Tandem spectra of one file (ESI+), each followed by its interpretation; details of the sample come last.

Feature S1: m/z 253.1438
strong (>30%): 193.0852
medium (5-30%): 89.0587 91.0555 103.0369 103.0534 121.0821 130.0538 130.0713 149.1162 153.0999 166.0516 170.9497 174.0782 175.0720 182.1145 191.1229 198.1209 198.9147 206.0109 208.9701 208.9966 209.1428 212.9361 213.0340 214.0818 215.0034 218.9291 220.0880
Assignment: Small ions: 149.1162 C7H17O3+, 89.0587 C4H9O2+. tR 6.3 min.

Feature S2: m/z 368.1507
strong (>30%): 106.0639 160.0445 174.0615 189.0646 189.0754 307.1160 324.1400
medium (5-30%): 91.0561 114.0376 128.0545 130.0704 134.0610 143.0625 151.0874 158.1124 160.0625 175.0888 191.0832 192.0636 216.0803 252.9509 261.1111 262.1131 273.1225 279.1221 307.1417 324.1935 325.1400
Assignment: Mass differences fit HNCO to 325.1400. tR 6.5 min.

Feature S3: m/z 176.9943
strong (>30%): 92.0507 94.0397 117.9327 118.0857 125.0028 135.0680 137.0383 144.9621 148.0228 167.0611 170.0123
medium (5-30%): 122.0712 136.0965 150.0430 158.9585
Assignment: No annotation. tR 6.6 min.

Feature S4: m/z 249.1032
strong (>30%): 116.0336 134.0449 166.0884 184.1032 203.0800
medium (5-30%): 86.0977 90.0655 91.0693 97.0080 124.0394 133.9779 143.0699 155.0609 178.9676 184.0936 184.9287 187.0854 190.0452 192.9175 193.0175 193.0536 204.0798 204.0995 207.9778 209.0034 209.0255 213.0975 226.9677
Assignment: Mass differences fit CH3NO to 204.0798. Small ions: 116.0336 C4H6NO3+, 86.0977 C5H12N+. Ranked ion formulas (unconfirmed): C11H13N4O3+ 0.13. tR 7.3 min.

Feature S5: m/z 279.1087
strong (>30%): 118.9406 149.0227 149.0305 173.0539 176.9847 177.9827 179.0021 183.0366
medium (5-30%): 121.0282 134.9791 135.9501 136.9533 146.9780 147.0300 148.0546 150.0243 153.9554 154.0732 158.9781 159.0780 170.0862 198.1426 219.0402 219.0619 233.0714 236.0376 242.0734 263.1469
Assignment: Small ions: 173.0539 C6H9N2O4+. tR 7.6 min.

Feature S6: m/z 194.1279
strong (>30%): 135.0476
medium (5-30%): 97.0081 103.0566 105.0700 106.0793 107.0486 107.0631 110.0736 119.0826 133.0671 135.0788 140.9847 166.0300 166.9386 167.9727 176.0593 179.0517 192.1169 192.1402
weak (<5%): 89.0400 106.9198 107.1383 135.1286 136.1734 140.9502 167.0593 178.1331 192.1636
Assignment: Tentative composition C10H16N3O+. This scan alone may not settle the call. Much of the strong signal is not assigned to this ion. tR 8.6 min.

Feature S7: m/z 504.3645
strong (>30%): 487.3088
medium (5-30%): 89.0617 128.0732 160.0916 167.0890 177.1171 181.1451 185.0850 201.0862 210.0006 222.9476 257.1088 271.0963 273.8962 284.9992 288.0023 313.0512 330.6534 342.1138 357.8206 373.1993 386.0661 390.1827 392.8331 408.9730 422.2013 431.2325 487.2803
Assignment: Small ions: 89.0617 C4H9O2+. tR 8.6 min.

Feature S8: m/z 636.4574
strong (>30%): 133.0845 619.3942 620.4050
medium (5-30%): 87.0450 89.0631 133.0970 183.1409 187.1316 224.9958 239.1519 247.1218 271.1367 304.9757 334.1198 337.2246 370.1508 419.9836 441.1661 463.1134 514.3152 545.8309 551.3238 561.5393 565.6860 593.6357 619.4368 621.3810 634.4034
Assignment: Small ions: 87.0450 C4H7O2+. tR 9.0 min.

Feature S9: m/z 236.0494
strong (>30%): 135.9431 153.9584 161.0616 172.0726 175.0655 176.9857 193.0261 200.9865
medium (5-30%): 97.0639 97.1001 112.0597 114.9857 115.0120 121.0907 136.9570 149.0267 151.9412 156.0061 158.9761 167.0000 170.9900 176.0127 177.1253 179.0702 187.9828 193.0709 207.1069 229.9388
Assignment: No confident match or formula. tR 9.3 min.

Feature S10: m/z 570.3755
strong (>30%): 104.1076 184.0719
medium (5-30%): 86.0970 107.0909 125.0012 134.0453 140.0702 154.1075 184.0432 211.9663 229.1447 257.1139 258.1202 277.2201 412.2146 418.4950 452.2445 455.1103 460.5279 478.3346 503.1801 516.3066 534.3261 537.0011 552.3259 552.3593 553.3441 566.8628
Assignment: Small ions: 104.1076 C5H14NO+, 86.0970 C5H12N+. tR 9.4 min.

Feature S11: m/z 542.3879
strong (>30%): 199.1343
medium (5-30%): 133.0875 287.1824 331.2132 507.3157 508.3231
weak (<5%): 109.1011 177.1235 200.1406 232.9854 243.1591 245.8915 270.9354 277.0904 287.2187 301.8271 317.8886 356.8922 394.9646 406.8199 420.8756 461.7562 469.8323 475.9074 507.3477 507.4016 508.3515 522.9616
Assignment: Ranked ion formulas (unconfirmed): C33H52NO5+ 0.29. tR 10.8 min.

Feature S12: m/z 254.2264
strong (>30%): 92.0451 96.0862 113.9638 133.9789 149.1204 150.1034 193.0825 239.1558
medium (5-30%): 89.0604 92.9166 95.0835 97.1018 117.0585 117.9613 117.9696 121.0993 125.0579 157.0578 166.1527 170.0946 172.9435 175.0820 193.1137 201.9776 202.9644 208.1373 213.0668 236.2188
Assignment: Not annotated. tR 12.2 min.

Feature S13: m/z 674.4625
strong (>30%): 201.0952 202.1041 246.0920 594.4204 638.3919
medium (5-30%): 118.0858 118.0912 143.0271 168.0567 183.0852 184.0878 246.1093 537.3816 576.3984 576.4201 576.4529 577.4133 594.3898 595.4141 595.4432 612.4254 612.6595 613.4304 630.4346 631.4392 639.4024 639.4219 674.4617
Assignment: Mass differences fit H2O + NH3 to 639.4219. Small ions: 118.0858 C5H12NO2+. tR 12.9 min.

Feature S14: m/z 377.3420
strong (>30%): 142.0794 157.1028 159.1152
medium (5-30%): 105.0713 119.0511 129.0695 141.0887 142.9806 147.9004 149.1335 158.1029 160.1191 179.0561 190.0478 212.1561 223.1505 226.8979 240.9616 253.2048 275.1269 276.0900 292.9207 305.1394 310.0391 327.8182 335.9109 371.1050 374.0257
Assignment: Small ions: 149.1335 C11H17+. Ranked ion formulas (unconfirmed): C25H45O2+ 0.24. tR 13.3 min.

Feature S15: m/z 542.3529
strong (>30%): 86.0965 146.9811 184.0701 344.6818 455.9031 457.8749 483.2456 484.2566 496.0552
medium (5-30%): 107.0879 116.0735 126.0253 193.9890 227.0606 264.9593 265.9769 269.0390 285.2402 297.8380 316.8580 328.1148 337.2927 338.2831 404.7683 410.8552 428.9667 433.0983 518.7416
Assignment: Small ions: 86.0965 C5H12N+. tR 13.5 min.

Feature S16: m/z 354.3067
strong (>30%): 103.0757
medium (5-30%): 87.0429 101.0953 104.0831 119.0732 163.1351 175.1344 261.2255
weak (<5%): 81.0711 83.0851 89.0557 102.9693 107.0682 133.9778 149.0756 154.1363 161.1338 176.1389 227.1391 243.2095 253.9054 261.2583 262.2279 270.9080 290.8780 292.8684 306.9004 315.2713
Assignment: Small ions: 104.0831 C3H10N3O+, 87.0429 C4H7O2+. Ranked ion formulas (unconfirmed): C21H40NO3+ 0.20. tR 13.5 min.

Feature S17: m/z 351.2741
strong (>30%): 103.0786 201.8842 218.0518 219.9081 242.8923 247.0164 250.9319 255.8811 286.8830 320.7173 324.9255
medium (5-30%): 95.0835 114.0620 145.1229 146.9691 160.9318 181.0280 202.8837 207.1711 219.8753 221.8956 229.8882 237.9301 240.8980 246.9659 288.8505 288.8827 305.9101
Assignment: No annotation. tR 13.7 min.

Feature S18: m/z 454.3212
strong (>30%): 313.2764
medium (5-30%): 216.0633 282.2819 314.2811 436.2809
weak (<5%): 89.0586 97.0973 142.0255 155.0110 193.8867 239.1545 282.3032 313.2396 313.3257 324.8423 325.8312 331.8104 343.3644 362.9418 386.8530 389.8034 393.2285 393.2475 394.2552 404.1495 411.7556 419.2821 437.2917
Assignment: Ranked ion formulas (unconfirmed): C25H44NO6+ 0.54. tR 13.8 min.

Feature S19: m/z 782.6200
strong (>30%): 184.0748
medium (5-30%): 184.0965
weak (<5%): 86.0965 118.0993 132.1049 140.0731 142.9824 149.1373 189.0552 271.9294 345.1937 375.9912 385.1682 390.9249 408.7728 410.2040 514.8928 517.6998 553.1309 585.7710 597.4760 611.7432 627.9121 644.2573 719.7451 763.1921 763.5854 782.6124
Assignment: Tentative composition C45H85NO7P+. tR 14.1 min.
